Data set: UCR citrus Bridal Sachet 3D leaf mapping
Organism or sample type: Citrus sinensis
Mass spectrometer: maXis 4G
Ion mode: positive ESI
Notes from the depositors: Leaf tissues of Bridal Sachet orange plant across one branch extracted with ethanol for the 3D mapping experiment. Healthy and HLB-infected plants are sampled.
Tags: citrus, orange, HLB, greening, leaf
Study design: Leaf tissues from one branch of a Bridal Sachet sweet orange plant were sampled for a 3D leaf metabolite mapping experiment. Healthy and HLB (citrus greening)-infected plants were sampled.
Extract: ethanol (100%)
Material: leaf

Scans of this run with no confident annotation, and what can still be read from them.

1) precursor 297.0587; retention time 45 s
105.032 100 C7H5O+
106.038 16
119.048 6 C8H7O+
136.072 5
174.988 9 C5H3O7+
177.050 4
177.166 5
185.016 4
188.967 6
198.053 8
208.962 9
251.019 4 C11H7O7+ (loss of C2H6O)
252.131 6
275.046 6
276.304 7
279.049 6 C13H11O7+ (loss of H2O)
281.105 5
297.063 12 C13H13O8+ precursor
Annotation: Likely formula C13H12O8 ([M+H]+, ion C13H13O8+). A better scan would help confirm this.
Structure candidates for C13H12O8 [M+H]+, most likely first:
- 2-(2-benzoyloxy-2-oxoethyl)-2-hydroxybutanedioic acid, O=C(O)CC(O)(CC(=O)OC(=O)c1ccccc1)C(=O)O 0.08
- 2-benzoyloxypropane-1,2,3-tricarboxylic acid, O=C(O)CC(CC(=O)O)(OC(=O)c1ccccc1)C(=O)O 0.05
- not listed 0.87

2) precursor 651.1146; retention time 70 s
105.033 5 C7H5O+
298.059 10
337.051 100
338.054 19
Annotation: Tentative composition C26H28NaO18+. A better scan would help confirm this.

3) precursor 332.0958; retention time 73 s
105.032 100 C7H5O+
106.036 5
123.042 5
129.020 6
147.030 11 C5H7O5+
165.037 5
239.018 4 C10H7O7+ (loss of C3H11NO2)
251.061 4
279.047 5 C13H11O7+ (loss of 2 H2O + NH3)
297.059 34 C13H13O8+ (loss of H2O + NH3)
298.065 7
Annotation: [M+NH4]+ of C13H14O9; best candidate, uncertain: 2-benzoyloxy-3,4,5-trihydroxyhexanedioic acid, O=C(OC(C(=O)O)C(O)C(O)C(O)C(=O)O)c1ccccc1.
Structure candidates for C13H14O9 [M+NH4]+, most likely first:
- 2-benzoyloxy-3,4,5-trihydroxyhexanedioic acid, O=C(OC(C(=O)O)C(O)C(O)C(O)C(=O)O)c1ccccc1 0.54
- not listed 0.46

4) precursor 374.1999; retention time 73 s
107.072 5
133.086 6 C6H13O3+
135.046 5
147.041 19
148.990 4
163.037 12 C9H7O3+
195.121 100 C8H19O5+
Annotation: Tentatively OCCOCCOCCOCCOC1OC(CO)C(O)C(O)C1O or a related isomer (C14H28O10, [M+NH4]+). Likely class: Organooxygen compounds. A better scan would help confirm this.
Structure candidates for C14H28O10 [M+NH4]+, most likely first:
- OCCOCCOCCOCCOC1OC(CO)C(O)C(O)C1O 0.59
- not listed 0.41

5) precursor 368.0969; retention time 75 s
99.046 10
105.018 14 C3H5O4+
117.043 10
123.117 9
126.048 14
127.041 12
139.106 8
142.039 11
145.033 22
149.063 14
153.053 14 C8H9O3+
159.112 8
160.040 11 C9H6NO2+
169.118 11
171.011 7
176.016 10
177.054 37 C10H9O3+
178.045 30
187.135 10
189.052 9 C11H9O3+
204.105 12
206.040 100
207.045 8
207.073 13
215.014 8
229.016 10
229.078 11
232.993 7 C7H5O9+
251.023 7
257.031 9
277.068 7 C14H13O6+ (loss of C2H5NO3)
279.099 7
297.184 9
350.104 11
351.166 10
368.100 25 C16H18NO9+ precursor
Annotation: Tentative composition C16H18NO9+. A better scan would help confirm this.

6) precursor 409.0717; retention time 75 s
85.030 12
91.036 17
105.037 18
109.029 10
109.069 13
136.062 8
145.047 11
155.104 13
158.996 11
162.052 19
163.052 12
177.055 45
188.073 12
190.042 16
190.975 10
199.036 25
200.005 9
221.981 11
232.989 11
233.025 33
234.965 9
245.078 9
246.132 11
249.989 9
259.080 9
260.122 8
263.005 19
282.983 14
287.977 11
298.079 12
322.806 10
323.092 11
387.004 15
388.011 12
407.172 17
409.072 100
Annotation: The ion is C16H18NaO11+. A better scan would help confirm this.

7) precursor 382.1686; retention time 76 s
84.085 6
85.027 6 C4H5O2+
90.054 16 C3H8NO2+
105.037 5
117.035 7
117.090 5 C6H13O2+
119.088 7
124.074 5 C7H10NO+
127.041 12
135.091 6
145.048 5 C6H9O4+
147.027 6 C5H7O5+
152.116 6
153.046 6
162.040 5 C5H8NO5+
166.083 6
169.126 12
171.098 8
174.109 5
177.081 8
184.100 10
187.128 7
188.066 6
192.050 10 C6H10NO6+
201.073 6 C9H13O5+
202.113 18
205.065 6
220.117 100 C9H18NO5+
221.123 11
228.129 5
278.070 5
306.050 7
311.028 6
332.033 7
380.166 12
382.172 14
Annotation: Tentatively CC(C)(COC1OC(CO)C(O)C(O)C1O)C(O)C(=O)NCCC(=O)O or a related isomer (C15H27NO10, [M+H]+). Likely class: Fatty Acyls. A better scan would help confirm this.
Structure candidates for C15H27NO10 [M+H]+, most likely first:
- CC(C)(COC1OC(CO)C(O)C(O)C1O)C(O)C(=O)NCCC(=O)O 0.21
- not listed 0.79

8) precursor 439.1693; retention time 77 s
83.048 4 C5H7O+
86.092 4
97.062 4
129.079 4
146.056 6
147.045 10 C9H7O2+
148.074 13 C9H10NO+
160.073 22
161.076 10
165.073 4
184.072 5
189.036 5 C2H9N2O8+
190.078 7
191.115 4
203.069 7 C12H11O3+
203.103 6 C8H15N2O4+
214.946 5
215.035 4 C12H7O4+
239.025 8
261.069 4 C9H13N2O7+
273.074 4 C15H13O5+
275.107 8
290.112 6
301.137 4 C13H21N2O6+
302.126 4
317.086 6 C13H17O9+
362.103 7
364.137 5 C18H22NO7+ (loss of C2H5NO2)
395.182 4 C19H27N2O7+ (loss of CO2)
408.123 9
409.047 5
423.152 5
424.149 5
437.163 49
437.231 7
439.171 100 C20H27N2O9+ precursor
Annotation: Likely formula C20H26N2O9 ([M+H]+, ion C20H27N2O9+). A better scan would help confirm this.
Structure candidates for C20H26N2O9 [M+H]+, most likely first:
- CNCCc1c[nH]c2ccc(OC3OC(COC(=O)CC(=O)O)C(O)C(O)C3O)cc12 (in silico) 0.16
- not listed 0.84

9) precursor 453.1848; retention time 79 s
81.064 2
95.086 2 C7H11+
123.118 2
134.054 2
141.124 2
146.057 2
150.052 2
151.099 3
159.118 3 C12H15+
160.075 43 C10H10NO+
161.081 4 C7H13O4+
166.116 2
173.084 2
205.129 4
206.080 2 C11H12NO3+
218.971 2
250.989 2
257.116 3 C16H17O3+
267.999 2
282.993 2
337.046 3
405.087 3
409.207 4
434.187 2
451.217 2
453.184 100 C21H29N2O9+ precursor
Annotation: Likely formula C21H28N2O9 ([M+H]+, ion C21H29N2O9+). A better scan would help confirm this.
Structure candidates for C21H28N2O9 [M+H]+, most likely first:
- CN(C)CCc1c[nH]c2ccc(OC3OC(COC(=O)CC(=O)O)C(O)C(O)C3O)cc12 (in silico) 0.10
- CN(C)CCc1c[nH]c2cccc(OC3OC(COC(=O)CC(=O)O)C(O)C(O)C3O)c12 (in silico) 0.05
- not listed 0.85

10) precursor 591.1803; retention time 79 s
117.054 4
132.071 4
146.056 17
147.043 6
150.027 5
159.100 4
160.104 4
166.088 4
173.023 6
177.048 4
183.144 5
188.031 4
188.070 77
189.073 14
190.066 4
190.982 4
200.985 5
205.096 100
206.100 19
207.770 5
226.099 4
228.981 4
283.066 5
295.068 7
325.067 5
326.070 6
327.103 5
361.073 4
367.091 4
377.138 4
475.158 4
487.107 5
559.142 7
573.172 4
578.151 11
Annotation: Formula candidates: C31H31N2O8S+ 0.15.

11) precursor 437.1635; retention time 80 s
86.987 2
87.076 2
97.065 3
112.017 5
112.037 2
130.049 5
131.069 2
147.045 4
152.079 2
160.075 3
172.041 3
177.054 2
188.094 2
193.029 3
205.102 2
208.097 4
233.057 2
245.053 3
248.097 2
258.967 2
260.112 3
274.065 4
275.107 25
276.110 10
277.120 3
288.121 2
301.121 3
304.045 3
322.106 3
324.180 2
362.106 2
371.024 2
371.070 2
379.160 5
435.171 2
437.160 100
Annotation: The ion is C16H30NaO12+. Another ion of the same compound would help confirm this.

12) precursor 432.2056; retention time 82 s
76.038 6
89.058 20 C4H9O2+
109.027 8 C6H5O2+
121.092 22
133.087 11 C6H13O3+
151.098 27
152.070 7 C8H10NO2+
163.094 9
167.074 11
176.786 9
177.046 6
177.112 8 C8H17O4+
190.986 7
195.024 7
197.084 7
207.106 13
215.111 9
218.095 7
219.052 7
231.049 6 C9H11O7+
253.129 100 C10H21O7+
254.134 10
269.065 8
273.092 10
309.025 7
326.083 6
327.145 6
336.005 8
364.062 6
367.020 8
369.028 8
379.141 7
390.034 11
395.153 9
424.150 7
430.172 9
Annotation: The ion is C16H34NO12+. A better scan would help confirm this.

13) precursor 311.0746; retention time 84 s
83.048 18 C5H7O+
85.029 10 C4H5O2+
89.058 8 C4H9O2+
91.053 100 C7H7+
92.059 14
103.040 7
105.028 15
109.029 8 C6H5O2+
119.066 8
123.042 7 C7H7O2+
124.042 8
131.049 10 C9H7O+
140.067 8
147.027 8 C5H7O5+
147.052 7
150.076 7
159.028 7 C6H7O5+
165.044 12
170.064 8
174.072 9
177.013 12
177.096 8
178.051 8
182.064 7
183.100 20
187.076 9 C12H11O2+
188.113 8
205.120 7
261.064 11
264.144 7
289.062 8
292.072 13
293.070 8
296.122 9
309.187 8
311.076 32 C14H15O8+ precursor
Annotation: Tentative composition C14H15O8+. A better scan would help confirm this.

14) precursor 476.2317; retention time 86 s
89.064 4
103.037 7 C4H7O3+
131.067 10
133.084 8 C6H13O3+
135.085 6
141.068 5
175.072 5
177.053 5 C10H9O3+
177.111 13 C8H17O4+
239.168 5
251.146 6 C11H23O6+
279.135 8
297.155 100 C12H25O8+
298.150 12 C11H24NO8+
319.138 12
353.146 4
476.237 28 C18H38NO13+ precursor
Annotation: Tentative composition C18H38NO13+. A better scan would help confirm this.

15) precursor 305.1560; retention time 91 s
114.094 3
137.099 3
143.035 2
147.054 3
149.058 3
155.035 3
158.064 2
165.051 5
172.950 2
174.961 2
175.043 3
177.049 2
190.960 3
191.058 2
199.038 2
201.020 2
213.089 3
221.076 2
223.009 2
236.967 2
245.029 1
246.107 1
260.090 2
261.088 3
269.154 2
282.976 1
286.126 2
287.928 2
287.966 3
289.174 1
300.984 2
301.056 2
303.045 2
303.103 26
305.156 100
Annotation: The ion is C12H26NaO7+. Another ion of the same compound would help confirm this.

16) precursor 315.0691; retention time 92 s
103.039 8 C4H7O3+
105.033 100 C7H5O+
106.038 11
123.044 12 C7H7O2+
129.017 4 C5H5O4+
133.083 4
147.028 5 C5H7O5+
177.109 7
297.060 9 C13H13O8+ (loss of H2O)
297.153 36
Annotation: [M+H]+ of C13H14O9; best candidate, uncertain: 2-benzoyloxy-3,4,5-trihydroxyhexanedioic acid, O=C(OC(C(=O)O)C(O)C(O)C(O)C(=O)O)c1ccccc1.
Structure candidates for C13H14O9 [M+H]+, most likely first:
- 2-benzoyloxy-3,4,5-trihydroxyhexanedioic acid, O=C(OC(C(=O)O)C(O)C(O)C(O)C(=O)O)c1ccccc1 0.59
- not listed 0.41
